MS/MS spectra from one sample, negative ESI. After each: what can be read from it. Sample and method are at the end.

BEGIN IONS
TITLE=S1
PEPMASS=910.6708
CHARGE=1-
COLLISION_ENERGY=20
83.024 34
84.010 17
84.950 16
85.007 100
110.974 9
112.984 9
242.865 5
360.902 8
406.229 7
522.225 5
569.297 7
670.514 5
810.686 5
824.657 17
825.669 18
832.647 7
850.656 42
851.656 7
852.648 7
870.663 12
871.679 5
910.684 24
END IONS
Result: Fragments with one fitting formula: 84.010 C3H2NO2-, 83.024 C3H3N2O-. No formula scored well. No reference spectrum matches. Observed at 710 s.

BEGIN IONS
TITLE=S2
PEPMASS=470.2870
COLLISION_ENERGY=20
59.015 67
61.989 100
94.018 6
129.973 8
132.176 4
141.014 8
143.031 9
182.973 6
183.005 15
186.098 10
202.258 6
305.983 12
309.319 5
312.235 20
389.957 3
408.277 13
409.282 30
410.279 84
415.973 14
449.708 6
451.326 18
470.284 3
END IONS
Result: Fragments with one fitting formula: 59.015 C2H3O2-. Tentative formulas, best first: C23H40N3O7- 0.14. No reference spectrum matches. Observed at 688 s.

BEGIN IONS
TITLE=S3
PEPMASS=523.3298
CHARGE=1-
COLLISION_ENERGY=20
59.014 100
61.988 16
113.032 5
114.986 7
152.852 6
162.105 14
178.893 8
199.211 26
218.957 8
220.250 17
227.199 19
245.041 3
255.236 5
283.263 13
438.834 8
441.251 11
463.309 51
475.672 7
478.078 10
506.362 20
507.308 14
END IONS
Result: Precursor loses C2H4O2 to 463.309. Fragments with one fitting formula: 59.014 C2H3O2-. No formula scored well. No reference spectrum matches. Observed at 689 s.

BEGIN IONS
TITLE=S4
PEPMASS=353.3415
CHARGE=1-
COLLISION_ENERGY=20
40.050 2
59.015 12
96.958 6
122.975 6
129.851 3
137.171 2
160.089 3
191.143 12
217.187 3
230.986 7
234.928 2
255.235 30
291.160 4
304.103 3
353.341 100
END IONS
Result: Fragments with one fitting formula: 59.015 C2H3O2-. Tentative formulas, best first: C23H45O2- 0.49. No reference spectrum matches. Observed at 688 s.

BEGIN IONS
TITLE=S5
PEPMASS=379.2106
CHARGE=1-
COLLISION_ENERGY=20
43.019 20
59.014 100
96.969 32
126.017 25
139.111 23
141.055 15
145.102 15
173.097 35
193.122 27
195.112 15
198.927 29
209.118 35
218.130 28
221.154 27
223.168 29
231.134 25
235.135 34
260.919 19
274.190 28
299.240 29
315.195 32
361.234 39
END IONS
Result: Precursor loses CH2O2 + H2O to 315.195. Best ion formula, uncertain: C19H32NaO6-. This ion alone may not settle the call. The spectrum may be mixed. Observed at 57 s.

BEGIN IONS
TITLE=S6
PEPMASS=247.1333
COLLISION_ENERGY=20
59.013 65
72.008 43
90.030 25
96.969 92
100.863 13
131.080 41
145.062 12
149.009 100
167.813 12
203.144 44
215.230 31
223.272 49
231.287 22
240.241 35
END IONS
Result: Precursor loses CO2 to 203.144. Fragments with one fitting formula: 59.013 C2H3O2-. No formula scored well. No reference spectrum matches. Observed at 57 s.

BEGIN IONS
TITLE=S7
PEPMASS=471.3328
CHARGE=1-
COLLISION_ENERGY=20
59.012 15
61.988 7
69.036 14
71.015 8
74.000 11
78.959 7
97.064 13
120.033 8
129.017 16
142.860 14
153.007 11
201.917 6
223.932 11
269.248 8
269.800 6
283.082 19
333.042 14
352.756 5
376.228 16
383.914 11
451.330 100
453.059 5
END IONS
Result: Fragments with one fitting formula: 71.015 C3H3O2-, 69.036 C4H5O-. No formula scored well. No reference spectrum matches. Observed at 157 s.

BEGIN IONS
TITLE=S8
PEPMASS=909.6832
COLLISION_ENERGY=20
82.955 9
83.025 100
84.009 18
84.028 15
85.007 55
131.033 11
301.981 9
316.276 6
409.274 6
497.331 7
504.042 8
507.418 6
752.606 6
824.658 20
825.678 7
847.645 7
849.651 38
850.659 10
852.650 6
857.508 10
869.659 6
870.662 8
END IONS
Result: Fragments with one fitting formula: 84.009 C3H2NO2-, 83.025 C3H3N2O-. No formula scored well. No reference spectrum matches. Observed at 712 s.

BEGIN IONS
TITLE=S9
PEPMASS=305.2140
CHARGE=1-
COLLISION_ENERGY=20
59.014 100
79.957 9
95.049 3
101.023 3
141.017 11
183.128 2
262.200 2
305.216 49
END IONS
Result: Fragments with one fitting formula: 59.014 C2H3O2-. Tentative formulas, best first: C19H29O3- 0.60; C16H33O3S- 0.14. If right, neutral C19H30O3, [M-H]-. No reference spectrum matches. Observed at 704 s.

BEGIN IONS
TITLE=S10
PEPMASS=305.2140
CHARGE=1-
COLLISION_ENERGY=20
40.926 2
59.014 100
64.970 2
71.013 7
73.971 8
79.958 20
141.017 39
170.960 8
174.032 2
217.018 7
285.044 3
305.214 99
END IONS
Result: Fragments with one fitting formula: 71.013 C3H3O2-, 59.014 C2H3O2-. No formula scored well. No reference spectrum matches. Observed at 700 s.

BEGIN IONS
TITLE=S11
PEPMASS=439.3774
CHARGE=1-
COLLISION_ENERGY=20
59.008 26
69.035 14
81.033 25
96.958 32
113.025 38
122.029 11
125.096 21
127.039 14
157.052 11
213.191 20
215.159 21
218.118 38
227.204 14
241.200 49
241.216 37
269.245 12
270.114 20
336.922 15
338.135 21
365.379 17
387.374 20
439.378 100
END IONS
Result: Precursor loses C2H2O3 to 365.379. Fragments with one fitting formula: 113.025 C5H5O3-. Possible markers: 113.025 (hexuronic acid or hexose fragment). No formula scored well. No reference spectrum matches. Observed at 704 s.

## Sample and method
Source given for the study: Mesocricetus auratus
MS platform: Agilent 6545 QTOF
Study design: Untargeted lipidomics of Syrian hamster brain across hibernation stages: torpor, arousal and euthermic control. The study uses iterative MS/MS to annotate brain lipids and re-identify a methylated lysophosphatidic acid that increases in torpor.
Sample metadata: chromatography: Reversed phase; Agilent InfinityLab Poroshell 120 EC-C18 (100 x 3mm,2.7um); material: Brain
Study: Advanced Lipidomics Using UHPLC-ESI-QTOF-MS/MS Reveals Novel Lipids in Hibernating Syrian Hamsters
